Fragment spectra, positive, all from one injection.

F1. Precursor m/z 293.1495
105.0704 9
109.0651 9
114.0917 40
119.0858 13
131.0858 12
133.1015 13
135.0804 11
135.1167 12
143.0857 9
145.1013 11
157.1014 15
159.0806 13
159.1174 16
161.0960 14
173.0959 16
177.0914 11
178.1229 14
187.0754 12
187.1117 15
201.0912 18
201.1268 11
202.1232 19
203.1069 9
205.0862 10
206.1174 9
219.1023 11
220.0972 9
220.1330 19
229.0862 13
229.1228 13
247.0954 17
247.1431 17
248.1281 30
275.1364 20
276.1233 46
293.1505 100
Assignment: Best ion formula, uncertain: C15H21N2O4+. (p = 0.79). Elutes at 3.6 min.
Peak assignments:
105.0704: C8H9+ (C7H12N2O4 lost)
109.0651: C7H9O+ (C8H12N2O3 lost)
114.0917: C6H12NO+ (C9H9NO3 lost)
119.0858: C9H11+ (C6H10N2O4 lost)
131.0858: C10H11+ (C5H10N2O4 lost)
133.1015: C10H13+ (C5H8N2O4 lost)
135.0804: C9H11O+ (C6H10N2O3 lost)
135.1167: C10H15+ (C5H6N2O4 lost)
143.0857: C11H11+ (C4H10N2O4 lost)
145.1013: C11H13+ (C4H8N2O4 lost)
157.1014: C12H13+ (C3H8N2O4 lost)
159.0806: C11H11O+ (C4H10N2O3 lost)
159.1174: C12H15+ (C3H6N2O4 lost)
161.0960: C11H13O+ (C4H8N2O3 lost)
173.0959: C12H13O+ (C3H8N2O3 lost)
177.0914: C11H13O2+ (C4H8N2O2 lost)
178.1229: C11H16NO+ (C4H5NO3 lost)
187.0754: C12H11O2+ (C3H10N2O2 lost)
187.1117: C13H15O+ (C2H6N2O3 lost)
201.0912: C13H13O2+ (C2H8N2O2 lost)
202.1232: C13H16NO+ (C2H5NO3 lost)
203.1069: C13H15O2+ (C2H6N2O2 lost)
205.0862: C12H13O3+ (C3H8N2O lost)
206.1174: C12H16NO2+ (C3H5NO2 lost)
219.1023: C13H15O3+ (C2H6N2O lost)
220.0972: C12H14NO3+ (C3H7NO lost)
220.1330: C13H18NO2+ (C2H3NO2 lost)
229.0862: C14H13O3+ (CH8N2O lost)
248.1281: C14H18NO3+ (CH3NO lost)
276.1233: C15H18NO4+ (NH3 lost)
293.1505: precursor

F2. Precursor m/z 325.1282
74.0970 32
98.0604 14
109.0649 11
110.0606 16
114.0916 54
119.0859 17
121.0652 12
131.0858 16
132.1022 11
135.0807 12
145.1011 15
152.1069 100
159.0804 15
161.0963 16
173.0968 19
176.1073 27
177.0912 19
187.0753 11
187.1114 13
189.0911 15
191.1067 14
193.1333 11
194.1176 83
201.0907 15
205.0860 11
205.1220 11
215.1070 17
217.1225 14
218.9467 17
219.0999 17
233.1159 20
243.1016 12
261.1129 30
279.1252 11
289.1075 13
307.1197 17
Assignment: Likely formula C16H20O7 ([M+H]+, ion C16H21O7+). Elutes at 3.6 min.

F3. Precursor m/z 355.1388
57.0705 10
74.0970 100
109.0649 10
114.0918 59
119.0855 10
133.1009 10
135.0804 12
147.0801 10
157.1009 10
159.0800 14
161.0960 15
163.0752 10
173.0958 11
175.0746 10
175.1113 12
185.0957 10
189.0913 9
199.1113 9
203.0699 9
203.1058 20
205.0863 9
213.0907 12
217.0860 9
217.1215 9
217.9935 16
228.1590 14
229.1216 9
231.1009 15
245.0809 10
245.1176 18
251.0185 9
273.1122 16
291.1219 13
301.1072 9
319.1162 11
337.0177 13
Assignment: Composition C17H23O8+; not identified further. A better scan would help confirm this. Elutes at 3.6 min.

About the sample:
Source given for the study: environmental samples
MS platform: Q Exactive
Study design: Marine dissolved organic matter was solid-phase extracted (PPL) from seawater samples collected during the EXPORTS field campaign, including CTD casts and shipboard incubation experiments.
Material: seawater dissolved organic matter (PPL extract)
Method: LC-MS/MS positive mode, Q Exactive
Setting: CTD cast seawater
Dataset: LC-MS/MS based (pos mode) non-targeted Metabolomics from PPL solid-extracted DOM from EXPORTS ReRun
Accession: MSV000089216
